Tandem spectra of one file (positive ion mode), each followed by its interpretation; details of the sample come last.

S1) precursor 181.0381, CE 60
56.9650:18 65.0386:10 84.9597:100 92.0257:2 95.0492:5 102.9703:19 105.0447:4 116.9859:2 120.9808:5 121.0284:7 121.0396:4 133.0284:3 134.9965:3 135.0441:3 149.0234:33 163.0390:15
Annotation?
Likely inorganic or metal-containing ion. (p = 0.80) The spectrum may be mixed. RT 571 s.

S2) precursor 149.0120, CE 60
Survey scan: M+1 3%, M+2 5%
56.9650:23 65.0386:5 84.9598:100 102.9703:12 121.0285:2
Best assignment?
Probably not a sample metabolite as such: calcium adduct ion, CaC3H9O4+. (p = 0.96). RT 573 s.

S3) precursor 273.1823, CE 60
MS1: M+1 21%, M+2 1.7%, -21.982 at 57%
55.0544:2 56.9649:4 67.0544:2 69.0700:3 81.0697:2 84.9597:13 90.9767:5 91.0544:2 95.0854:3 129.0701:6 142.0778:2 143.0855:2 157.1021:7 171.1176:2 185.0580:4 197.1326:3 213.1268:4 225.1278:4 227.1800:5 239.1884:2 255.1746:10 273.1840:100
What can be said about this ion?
The ion is C16H26NaO2+. Another ion of the same compound would help confirm this. RT 573 s.

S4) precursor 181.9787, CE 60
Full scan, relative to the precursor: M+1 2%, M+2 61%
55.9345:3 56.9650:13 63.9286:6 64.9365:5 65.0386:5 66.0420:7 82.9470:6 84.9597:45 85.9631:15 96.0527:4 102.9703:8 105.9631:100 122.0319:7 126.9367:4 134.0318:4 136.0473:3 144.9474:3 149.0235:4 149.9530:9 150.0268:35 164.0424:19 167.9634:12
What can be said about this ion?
Likely inorganic or metal-containing ion. (p = 0.80). RT 572 s.

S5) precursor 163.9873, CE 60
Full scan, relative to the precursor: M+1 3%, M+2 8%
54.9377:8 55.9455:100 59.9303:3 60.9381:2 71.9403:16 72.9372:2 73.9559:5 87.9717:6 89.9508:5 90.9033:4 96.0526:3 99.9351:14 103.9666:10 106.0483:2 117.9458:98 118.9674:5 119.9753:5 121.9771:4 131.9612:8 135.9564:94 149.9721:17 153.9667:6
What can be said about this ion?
Likely inorganic or metal-containing ion. (p = 0.80). RT 574 s.

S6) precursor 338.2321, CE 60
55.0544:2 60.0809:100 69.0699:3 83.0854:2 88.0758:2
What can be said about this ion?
Ion formula probably C19H32NO4+. This scan alone may not settle the call. (p = 0.90) The spectrum may be mixed. RT 573 s.
Peak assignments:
- 60.0809 C3H10N+

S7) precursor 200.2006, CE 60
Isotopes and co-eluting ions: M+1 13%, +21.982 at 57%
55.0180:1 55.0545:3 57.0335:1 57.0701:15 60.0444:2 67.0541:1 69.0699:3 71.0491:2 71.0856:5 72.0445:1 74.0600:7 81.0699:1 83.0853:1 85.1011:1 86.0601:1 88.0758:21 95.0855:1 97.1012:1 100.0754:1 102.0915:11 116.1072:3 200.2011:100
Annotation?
Likely Dodecanamide, CCCCCCCCCCCC(N)=O or a close isomer (C12H25NO, [M+H]+). Likely class: Fatty Acyls. (p = 0.76). RT 577 s.
Ranked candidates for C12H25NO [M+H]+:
- Dodecanamide, CCCCCCCCCCCC(N)=O (76%)
- something else (24%)
Peak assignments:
- 200.2011 C12H26NO+ (precursor)
- 116.1072 C6H14NO+ (C6H12 lost)
- 102.0915 C5H12NO+ (C7H14 lost)
- 100.0754 C5H10NO+ (C7H16 lost)
- 95.0855 C7H11+ (C5H15NO lost)
- 88.0758 C4H10NO+ (C8H16 lost)
- 83.0853 C6H11+ (C6H15NO lost)
- 81.0699 C6H9+ (C6H17NO lost)
- 74.0600 C3H8NO+ (C9H18 lost)
- 71.0856 C5H11+ (C7H15NO lost)
- 71.0491 C4H7O+ (C8H19N lost)
- 69.0699 C5H9+ (C7H17NO lost)
- 67.0541 C5H7+ (C7H19NO lost)
- 60.0444 C2H6NO+ (C10H20 lost)
- 57.0701 C4H9+ (C8H17NO lost)
- 57.0335 C3H5O+ (C9H21N lost)
- 55.0545 C4H7+ (C8H19NO lost)

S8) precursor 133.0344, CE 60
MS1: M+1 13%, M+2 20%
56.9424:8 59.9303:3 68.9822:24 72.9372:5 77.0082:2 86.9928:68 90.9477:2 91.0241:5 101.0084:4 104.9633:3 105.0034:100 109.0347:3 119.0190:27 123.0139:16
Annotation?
Probably not a sample metabolite as such: magnesium adduct ion, MgC3H9O4+. (p = 0.97). RT 576 s.

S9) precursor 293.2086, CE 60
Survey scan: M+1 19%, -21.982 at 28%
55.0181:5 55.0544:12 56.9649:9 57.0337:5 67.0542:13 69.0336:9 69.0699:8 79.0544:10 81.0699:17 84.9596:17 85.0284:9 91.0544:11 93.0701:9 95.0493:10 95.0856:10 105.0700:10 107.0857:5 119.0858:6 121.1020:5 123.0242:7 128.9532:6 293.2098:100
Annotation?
Fragments with one fitting formula: 95.0856 C7H11+, 93.0701 C7H9+, 91.0544 C7H7+, 85.0284 C4H5O2+, 81.0699 C6H9+, 79.0544 C6H7+, 69.0699 C5H9+, 69.0336 C4H5O+, 67.0542 C5H7+, 57.0337 C3H5O+, 55.0544 C4H7+, 55.0181 C3H3O+. Often a marker: 91.0544 (benzyl or tropylium); isomers are possible. RT 578 s.

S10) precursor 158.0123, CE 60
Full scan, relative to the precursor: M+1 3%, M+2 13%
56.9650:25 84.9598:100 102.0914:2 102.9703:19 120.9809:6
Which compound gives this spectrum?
Likely inorganic or metal-containing ion. (p = 0.80). RT 575 s.

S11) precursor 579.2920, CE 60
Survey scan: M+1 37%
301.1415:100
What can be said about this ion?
The ion is C32H44NaO8+. This scan alone may not settle the call. (p = 0.94). RT 572 s.
Peak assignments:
- 301.1415 C16H22NaO4+

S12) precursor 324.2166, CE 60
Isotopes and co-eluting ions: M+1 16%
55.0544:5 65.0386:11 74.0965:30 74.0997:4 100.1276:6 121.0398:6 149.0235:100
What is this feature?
The ion is C18H30NO4+. Likely class: Benzene and substituted derivatives. (p = 0.96). RT 573 s.
Ranked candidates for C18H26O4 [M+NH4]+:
- Dipentyl phthalate, CCCCCOC(=O)c1ccccc1C(=O)OCCCCC (30%)
- Ethyl decyl phthalate, CCCCCCCCOC(=O)c1ccccc1C(=O)OCC (4%)
- 2-O-(2-methylbutyl) 1-O-pentyl benzene-1,2-dicarboxylate, CCCCCOC(=O)c1ccccc1C(=O)OCC(C)CC (4%)
- something else (62%)
Peak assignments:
- 149.0235 C8H5O3+ (C10H25NO lost)
- 74.0965 C4H12N+
- 65.0386 C5H5+
- 55.0544 C4H7+

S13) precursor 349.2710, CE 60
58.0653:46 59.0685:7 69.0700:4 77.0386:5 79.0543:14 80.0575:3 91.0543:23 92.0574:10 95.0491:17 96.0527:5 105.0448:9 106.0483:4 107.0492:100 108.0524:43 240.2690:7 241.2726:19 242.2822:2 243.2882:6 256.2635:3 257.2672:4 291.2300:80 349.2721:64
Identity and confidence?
Fragments with one fitting formula: 107.0492 C7H7O+, 105.0448 C6H5N2+, 95.0491 C6H7O+, 91.0543 C7H7+, 79.0543 C6H7+, 58.0653 C3H8N+. Often a marker: 91.0543 (benzyl or tropylium); isomers are possible. Tentative formulas, best first: C18H33N6O+ (score 0.43, explains 59%). The spectrum may be mixed. RT 570 s.

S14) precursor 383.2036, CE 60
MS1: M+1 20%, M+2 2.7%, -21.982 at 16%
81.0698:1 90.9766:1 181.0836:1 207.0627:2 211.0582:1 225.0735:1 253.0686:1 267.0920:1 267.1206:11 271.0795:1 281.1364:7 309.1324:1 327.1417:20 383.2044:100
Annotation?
Likely Tributyl citrate, CCCCOC(=O)CC(O)(CC(=O)OCCCC)C(=O)OCCCC (C18H32O7, [M+Na]+). Likely class: Carboxylic acids and derivatives. (p = 0.88). RT 575 s.
Ranked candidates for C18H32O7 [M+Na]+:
- Tributyl citrate, CCCCOC(=O)CC(O)(CC(=O)OCCCC)C(=O)OCCCC (88%)
- tris(2-methylpropyl) 2-hydroxypropane-1,2,3-tricarboxylate, CC(C)COC(=O)CC(O)(CC(=O)OCC(C)C)C(=O)OCC(C)C (6%)
- something else (6%)
Peak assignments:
- 383.2044 C18H32NaO7+ (precursor)
- 327.1417 C14H24NaO7+ (C4H8 lost)
- 281.1364 C13H22NaO5+ (C5H10O2 lost)
- 271.0795 C10H16NaO7+ (C8H16 lost)
- 267.1206 C12H20NaO5+ (C6H12O2 lost)
- 253.0686 C10H14NaO6+ (C8H18O lost)
- 225.0735 C9H14NaO5+ (C9H18O2 lost)
- 207.0627 C9H12NaO4+ (C9H20O3 lost)

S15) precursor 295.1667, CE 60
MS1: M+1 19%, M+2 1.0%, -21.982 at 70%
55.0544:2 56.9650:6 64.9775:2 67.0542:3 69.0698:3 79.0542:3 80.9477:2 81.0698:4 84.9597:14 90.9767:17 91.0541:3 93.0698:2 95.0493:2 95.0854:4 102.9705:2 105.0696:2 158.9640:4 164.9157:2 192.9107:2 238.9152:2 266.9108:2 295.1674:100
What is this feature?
Ion formula probably C18H24NaO2+. Another ion of the same compound would help confirm this. RT 576 s.

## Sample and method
Acquired on: Thermo Q Exactive Orbitrap
Preparation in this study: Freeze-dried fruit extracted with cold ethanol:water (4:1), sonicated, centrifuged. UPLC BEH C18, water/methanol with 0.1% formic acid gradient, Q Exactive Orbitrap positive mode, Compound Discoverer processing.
Method: positive mode, data-dependent top5 MS2
Run type: pooled QC
Run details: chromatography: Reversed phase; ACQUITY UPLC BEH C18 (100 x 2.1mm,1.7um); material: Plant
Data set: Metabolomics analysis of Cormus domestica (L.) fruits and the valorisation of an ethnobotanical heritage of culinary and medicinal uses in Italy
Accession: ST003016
